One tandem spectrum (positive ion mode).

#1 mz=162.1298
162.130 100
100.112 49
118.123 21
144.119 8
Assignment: Precursor loses H2O to 144.119. Fragments with one fitting formula: 100.112 C6H14N+. Formula: undetermined. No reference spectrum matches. Eluted at 0.7 min.

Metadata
Source given for the study: environmental samples
Mass spectrometer: Q Exactive
Preparation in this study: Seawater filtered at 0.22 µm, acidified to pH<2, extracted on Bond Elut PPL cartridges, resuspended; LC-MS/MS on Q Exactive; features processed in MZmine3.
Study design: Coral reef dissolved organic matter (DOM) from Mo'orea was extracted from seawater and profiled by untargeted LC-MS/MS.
Material: seawater DOM (PPL extract)
Method: Q Exactive LC-MS/MS, PPL extract
Setting: coral reef, Mo'orea
Study: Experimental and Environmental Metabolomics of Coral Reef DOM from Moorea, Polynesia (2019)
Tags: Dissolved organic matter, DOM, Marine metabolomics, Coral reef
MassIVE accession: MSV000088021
